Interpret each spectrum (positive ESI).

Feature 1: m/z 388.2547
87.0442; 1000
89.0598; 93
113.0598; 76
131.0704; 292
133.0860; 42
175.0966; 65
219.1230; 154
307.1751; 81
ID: Tentatively Octaethylene glycol, OCCOCCOCCOCCOCCOCCOCCOCCO (C16H34O9, [M+NH4]+). Likely class: Organooxygen compounds. RT 257 s.
Ranked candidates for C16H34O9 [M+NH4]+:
- Octaethylene glycol, OCCOCCOCCOCCOCCOCCOCCOCCO: 59%
- none of these: 41%
Peaks:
- 307.1751 C14H27O7+ (loss of C2H11NO2)
- 175.0966 C8H15O4+
- 133.0860 C6H13O3+
- 131.0704 C6H11O3+
- 113.0598 C6H9O2+
- 89.0598 C4H9O2+
- 87.0442 C4H7O2+

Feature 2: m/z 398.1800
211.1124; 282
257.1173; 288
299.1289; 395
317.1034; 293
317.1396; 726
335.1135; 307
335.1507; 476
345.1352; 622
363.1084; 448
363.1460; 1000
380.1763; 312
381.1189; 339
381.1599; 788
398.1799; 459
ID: C19H28NO8+; most likely C19H24O8 as [M+NH4]+. No structure assigned. RT 258 s.

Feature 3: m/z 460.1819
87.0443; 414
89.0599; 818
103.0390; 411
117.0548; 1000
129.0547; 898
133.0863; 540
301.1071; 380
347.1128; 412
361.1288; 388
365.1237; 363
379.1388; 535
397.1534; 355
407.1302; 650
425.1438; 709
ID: C20H30NO11+; most likely C20H26O11 as [M+NH4]+. No structure assigned. RT 258 s.
Peaks:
- 425.1438 C20H25O10+ (loss of H2O + NH3)
- 379.1388 C19H23O8+ (loss of CH7NO3)
- 365.1237 C18H21O8+ (loss of C2H9NO3)
- 361.1288 C19H21O7+ (loss of CH9NO4)
- 347.1128 C18H19O7+
- 301.1071 C17H17O5+
- 133.0863 C6H13O3+
- 129.0547 C6H9O3+
- 117.0548 C5H9O3+
- 103.0390 C4H7O3+
- 89.0599 C4H9O2+
- 87.0443 C4H7O2+

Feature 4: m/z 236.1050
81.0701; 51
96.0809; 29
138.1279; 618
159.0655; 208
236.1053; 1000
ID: Precursor loses H3PO4 to 138.1279. Low-mass fragments fit 138.1279 C9H16N+, 81.0701 C6H9+. No confident formula. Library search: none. RT 259 s.

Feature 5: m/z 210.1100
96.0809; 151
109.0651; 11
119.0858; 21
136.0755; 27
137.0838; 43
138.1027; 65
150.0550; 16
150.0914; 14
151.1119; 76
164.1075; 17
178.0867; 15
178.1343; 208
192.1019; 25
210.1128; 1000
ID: Low-mass fragments fit 138.1027 C7H12N3+, 136.0755 C8H10NO+, 96.0809 C6H10N+. No confident formula. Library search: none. RT 260 s.

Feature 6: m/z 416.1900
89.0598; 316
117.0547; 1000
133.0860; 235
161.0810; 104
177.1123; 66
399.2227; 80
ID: Best ion formula, uncertain: C19H30NO9+. RT 260 s.
Ranked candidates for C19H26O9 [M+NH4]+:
- COC(=O)COCCOCCOCCOCCOC(=O)C(=O)c1ccccc1: 31%
- none of these: 69%
Peaks:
- 177.1123 C8H17O4+
- 161.0810 C7H13O4+
- 133.0860 C6H13O3+
- 117.0547 C5H9O3+
- 89.0598 C4H9O2+

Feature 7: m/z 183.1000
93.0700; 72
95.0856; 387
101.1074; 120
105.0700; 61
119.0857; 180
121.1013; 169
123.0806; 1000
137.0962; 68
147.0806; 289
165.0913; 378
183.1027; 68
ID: Low-mass fragments fit 165.0913 C10H13O2+, 137.0962 C9H13O+, 123.0806 C8H11O+, 121.1013 C9H13+, 119.0857 C9H11+, 105.0700 C8H9+, 101.1074 C5H13N2+, 95.0856 C7H11+, 93.0700 C7H9+. No confident formula. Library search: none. RT 260 s.

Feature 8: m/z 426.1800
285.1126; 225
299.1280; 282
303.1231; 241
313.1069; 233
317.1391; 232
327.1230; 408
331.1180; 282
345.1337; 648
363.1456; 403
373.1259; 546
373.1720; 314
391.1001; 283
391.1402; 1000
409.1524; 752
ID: Precursor loses NH3 to 409.1524. No confident formula. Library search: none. RT 261 s.

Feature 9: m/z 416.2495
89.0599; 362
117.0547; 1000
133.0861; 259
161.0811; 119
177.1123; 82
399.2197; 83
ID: [M+NH4]+ of C17H34O10; a weak lead is COC(=O)COCCOCCOCCOCCOCCOCCOCCO or something close to it. RT 261 s.
Ranked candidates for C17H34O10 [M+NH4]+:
- COC(=O)COCCOCCOCCOCCOCCOCCOCCO: 38%
- none of these: 62%
Peaks:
- 177.1123 C8H17O4+
- 161.0811 C7H13O4+
- 133.0861 C6H13O3+
- 117.0547 C5H9O3+
- 89.0599 C4H9O2+

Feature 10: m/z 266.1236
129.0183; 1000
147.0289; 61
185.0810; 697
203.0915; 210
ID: Tentatively 2-(2-butoxy-2-oxoethyl)-2-hydroxybutanedioic acid, CCCCOC(=O)CC(O)(CC(=O)O)C(=O)O (C10H16O7, [M+NH4]+). Likely class: Carboxylic acids and derivatives. RT 262 s.
Ranked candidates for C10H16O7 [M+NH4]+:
- 2-(2-butoxy-2-oxoethyl)-2-hydroxybutanedioic acid, CCCCOC(=O)CC(O)(CC(=O)O)C(=O)O: 60%
- none of these: 40%
Peaks:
- 203.0915 C9H15O5+ (loss of CH5NO2)
- 185.0810 C9H13O4+ (loss of CH7NO3)
- 147.0289 C5H7O5+
- 129.0183 C5H5O4+

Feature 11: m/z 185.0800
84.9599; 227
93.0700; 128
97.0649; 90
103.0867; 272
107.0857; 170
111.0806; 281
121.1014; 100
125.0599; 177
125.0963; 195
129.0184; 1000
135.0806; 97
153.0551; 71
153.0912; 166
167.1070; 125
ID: Precursor loses C4H8 to 129.0184, C2H4O2 to 125.0599, C2H2O3 to 111.0806. Low-mass fragments fit 153.0912 C9H13O2+, 153.0551 C8H9O3+, 135.0806 C9H11O+, 129.0184 C5H5O4+, 125.0963 C8H13O+, 125.0599 C7H9O2+, 111.0806 C7H11O+, 107.0857 C8H11+, 103.0867 C4H11N2O+, 97.0649 C6H9O+, 93.0700 C7H9+. No confident formula. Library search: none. RT 262 s.

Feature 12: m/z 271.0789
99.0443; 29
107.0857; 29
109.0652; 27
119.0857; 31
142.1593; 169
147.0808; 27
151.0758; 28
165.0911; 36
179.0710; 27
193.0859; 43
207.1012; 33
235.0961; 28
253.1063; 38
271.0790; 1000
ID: Composition C10H16NaO7+; not identified further. This ion alone may not settle the call. RT 263 s.

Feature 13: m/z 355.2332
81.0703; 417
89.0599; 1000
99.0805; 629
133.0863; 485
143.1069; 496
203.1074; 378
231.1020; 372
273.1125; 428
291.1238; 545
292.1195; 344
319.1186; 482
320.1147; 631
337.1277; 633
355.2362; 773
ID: Low-mass fragments fit 143.1069 C8H15O2+, 133.0863 C6H13O3+, 99.0805 C6H11O+, 89.0599 C4H9O2+, 81.0703 C6H9+. Commonly read as 133.0863 (polyethylene glycol unit), 89.0599 (polyethylene glycol unit), though other structures fit. No confident formula. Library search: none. RT 264 s.

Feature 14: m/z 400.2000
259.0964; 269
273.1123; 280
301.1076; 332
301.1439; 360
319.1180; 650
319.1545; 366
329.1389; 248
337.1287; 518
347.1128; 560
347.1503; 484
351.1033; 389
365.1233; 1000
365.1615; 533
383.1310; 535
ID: No confident formula. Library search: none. RT 265 s.

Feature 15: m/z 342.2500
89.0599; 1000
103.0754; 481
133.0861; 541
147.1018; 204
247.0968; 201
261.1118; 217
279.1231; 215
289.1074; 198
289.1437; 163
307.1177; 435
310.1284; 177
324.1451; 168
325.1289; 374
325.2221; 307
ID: Low-mass fragments fit 133.0861 C6H13O3+, 103.0754 C5H11O2+, 89.0599 C4H9O2+. Commonly read as 133.0861 (polyethylene glycol unit), 89.0599 (polyethylene glycol unit), though other structures fit. No confident formula. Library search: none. RT 265 s.

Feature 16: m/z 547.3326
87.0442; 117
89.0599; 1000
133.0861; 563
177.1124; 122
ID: Likely dodecaethylene glycol, OCCOCCOCCOCCOCCOCCOCCOCCOCCOCCOCCOCCO (C24H50O13, [M+H]+). Likely class: Organooxygen compounds. RT 266 s.
Ranked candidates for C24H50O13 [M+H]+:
- dodecaethylene glycol, OCCOCCOCCOCCOCCOCCOCCOCCOCCOCCOCCOCCO: 84%
- none of these: 16%
Peaks:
- 177.1124 C8H17O4+
- 133.0861 C6H13O3+
- 89.0599 C4H9O2+
- 87.0442 C4H7O2+

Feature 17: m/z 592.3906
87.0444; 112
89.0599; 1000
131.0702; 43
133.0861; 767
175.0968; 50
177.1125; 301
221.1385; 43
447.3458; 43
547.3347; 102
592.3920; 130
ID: C26H58NO13+; most likely C26H54O13 as [M+NH4]+. No structure assigned. Likely class: Organooxygen compounds. RT 266 s.
Ranked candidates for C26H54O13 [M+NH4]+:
- CCOCCOCCOCCOCCOCCOCCOCCOCCOCCOCCOCCOCCO: 43%
- OCCOCCOCCOCCOCCOCCCCOCCOCCOCCOCCOCCOCCO: 5%
- none of these: 52%
Peaks:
- 592.3920 C26H58NO13+ precursor
- 547.3347 C24H51O13+ (loss of C2H7N)
- 221.1385 C10H21O5+
- 177.1125 C8H17O4+
- 175.0968 C8H15O4+
- 133.0861 C6H13O3+
- 131.0702 C6H11O3+
- 89.0599 C4H9O2+
- 87.0444 C4H7O2+

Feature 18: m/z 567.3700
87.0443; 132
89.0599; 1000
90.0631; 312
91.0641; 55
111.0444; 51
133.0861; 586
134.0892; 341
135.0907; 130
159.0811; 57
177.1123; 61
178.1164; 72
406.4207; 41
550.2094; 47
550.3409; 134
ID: Best ion formula, uncertain: C23H55N2O13+. This ion alone may not settle the call. RT 266 s.
Peaks:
- 177.1123 C8H17O4+
- 159.0811 C11H11O+
- 133.0861 C6H13O3+
- 111.0444 C6H7O2+
- 89.0599 C4H9O2+
- 87.0443 C4H7O2+

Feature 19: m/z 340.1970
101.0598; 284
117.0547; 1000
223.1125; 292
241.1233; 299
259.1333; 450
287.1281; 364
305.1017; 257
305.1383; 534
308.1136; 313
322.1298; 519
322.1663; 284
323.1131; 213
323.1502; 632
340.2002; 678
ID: Low-mass fragments fit 117.0547 C5H9O3+, 101.0598 C5H9O2+. No confident formula. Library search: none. RT 267 s.

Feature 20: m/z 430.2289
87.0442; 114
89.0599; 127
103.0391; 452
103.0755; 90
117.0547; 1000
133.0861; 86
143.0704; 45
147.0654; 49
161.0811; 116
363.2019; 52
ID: Likely COC(=O)COCCOCCOCCOCCOCCOCCOCC(=O)O (C17H32O11, [M+NH4]+). Likely class: Carboxylic acids and derivatives. RT 268 s.
Ranked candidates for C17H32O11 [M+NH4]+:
- COC(=O)COCCOCCOCCOCCOCCOCCOCC(=O)O: 73%
- none of these: 27%
Peaks:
- 161.0811 C7H13O4+
- 147.0654 C6H11O4+
- 143.0704 C7H11O3+
- 133.0861 C6H13O3+
- 117.0547 C5H9O3+
- 103.0755 C5H11O2+
- 103.0391 C4H7O3+
- 89.0599 C4H9O2+
- 87.0442 C4H7O2+

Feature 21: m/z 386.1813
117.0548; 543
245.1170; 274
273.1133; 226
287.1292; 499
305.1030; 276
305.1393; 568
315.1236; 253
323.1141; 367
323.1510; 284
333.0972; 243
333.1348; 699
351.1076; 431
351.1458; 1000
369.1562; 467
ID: C18H28NO8+; most likely C18H24O8 as [M+NH4]+. No structure assigned. RT 270 s.

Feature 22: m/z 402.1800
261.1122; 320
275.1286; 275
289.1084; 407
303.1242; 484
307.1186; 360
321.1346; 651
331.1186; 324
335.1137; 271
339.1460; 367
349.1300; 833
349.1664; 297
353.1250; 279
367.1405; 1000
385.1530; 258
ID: Likely calcium adduct ion: CaC17H32NO7+. RT 270 s.

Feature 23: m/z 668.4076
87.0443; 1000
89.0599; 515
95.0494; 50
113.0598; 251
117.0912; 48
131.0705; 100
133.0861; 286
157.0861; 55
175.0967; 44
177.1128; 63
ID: Low-mass fragments fit 157.0861 C8H13O3+, 133.0861 C6H13O3+, 131.0705 C6H11O3+, 113.0598 C6H9O2+, 95.0494 C6H7O+, 89.0599 C4H9O2+, 87.0443 C4H7O2+. Commonly read as 133.0861 (polyethylene glycol unit), 89.0599 (polyethylene glycol unit), though other structures fit. No confident formula. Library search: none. RT 271 s.

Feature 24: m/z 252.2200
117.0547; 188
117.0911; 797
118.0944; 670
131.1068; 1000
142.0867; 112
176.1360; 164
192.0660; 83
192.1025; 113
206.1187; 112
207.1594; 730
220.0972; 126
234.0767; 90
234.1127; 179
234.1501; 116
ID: No confident formula. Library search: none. RT 271 s.

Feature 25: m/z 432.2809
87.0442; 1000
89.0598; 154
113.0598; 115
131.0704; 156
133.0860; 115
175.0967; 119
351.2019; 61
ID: Likely Nonaethylene glycol, OCCOCCOCCOCCOCCOCCOCCOCCOCCO (C18H38O10, [M+NH4]+). Likely class: Organooxygen compounds. RT 271 s.
Ranked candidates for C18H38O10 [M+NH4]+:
- Nonaethylene glycol, OCCOCCOCCOCCOCCOCCOCCOCCOCCO: 79%
- none of these: 21%
Peaks:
- 351.2019 C16H31O8+ (loss of C2H11NO2)
- 175.0967 C8H15O4+
- 133.0860 C6H13O3+
- 131.0704 C6H11O3+
- 113.0598 C6H9O2+
- 89.0598 C4H9O2+
- 87.0442 C4H7O2+

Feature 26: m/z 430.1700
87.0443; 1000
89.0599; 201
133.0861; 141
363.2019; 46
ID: C19H28NO10+; most likely C19H24O10 as [M+NH4]+. No structure assigned. A better scan would help confirm this. RT 274 s.
Peaks:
- 133.0861 C6H13O3+
- 89.0599 C4H9O2+
- 87.0443 C4H7O2+

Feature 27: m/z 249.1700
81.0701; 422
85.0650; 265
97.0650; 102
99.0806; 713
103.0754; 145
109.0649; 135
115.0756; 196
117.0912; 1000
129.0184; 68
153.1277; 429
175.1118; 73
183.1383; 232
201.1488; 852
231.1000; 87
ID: C12H25O5+; most likely C12H24O5 as [M+H]+. No structure assigned. RT 274 s.
Peaks:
- 201.1488 C11H21O3+ (loss of CH4O2)
- 183.1383 C11H19O2+ (loss of CH6O3)
- 153.1277 C10H17O+ (loss of C2H8O4)
- 117.0912 C6H13O2+
- 115.0756 C6H11O2+
- 109.0649 C7H9O+
- 103.0754 C5H11O2+
- 99.0806 C6H11O+
- 97.0650 C6H9O+
- 85.0650 C5H9O+
- 81.0701 C6H9+

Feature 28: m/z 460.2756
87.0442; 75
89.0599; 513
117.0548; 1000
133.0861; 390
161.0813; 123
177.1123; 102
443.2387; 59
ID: Likely COC(=O)COCCOCCOCCOCCOCCOCCOCCOCCO (C19H38O11, [M+NH4]+). Likely class: Carboxylic acids and derivatives. RT 275 s.
Ranked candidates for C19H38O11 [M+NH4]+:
- COC(=O)COCCOCCOCCOCCOCCOCCOCCOCCO: 72%
- O=C(O)CCOCCOCCOCCOCCOCCOCCOCCOCCO: 5%
- none of these: 23%
Peaks:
- 177.1123 C8H17O4+
- 161.0813 C7H13O4+
- 133.0861 C6H13O3+
- 117.0548 C5H9O3+
- 89.0599 C4H9O2+
- 87.0442 C4H7O2+

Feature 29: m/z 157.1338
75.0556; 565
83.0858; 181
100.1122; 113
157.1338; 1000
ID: Tentatively 1-cyclohexyl-3-methylurea, CNC(=O)NC1CCCCC1 (C8H16N2O, [M+H]+). RT 276 s.
Ranked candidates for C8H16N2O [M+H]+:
- 1-cyclohexyl-3-methylurea, CNC(=O)NC1CCCCC1: 61%
- none of these: 39%
Peaks:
- 157.1338 C8H17N2O+ precursor
- 100.1122 C6H14N+ (loss of C2H3NO)
- 83.0858 C6H11+ (loss of C2H6N2O)
- 75.0556 C2H7N2O+ (loss of C6H10)

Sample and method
Source given for the study: environmental samples
Mass spectrometer: Q Exactive
Setting: coral reef, Moorea
Extract: solid-phase extraction (PPL)
Material: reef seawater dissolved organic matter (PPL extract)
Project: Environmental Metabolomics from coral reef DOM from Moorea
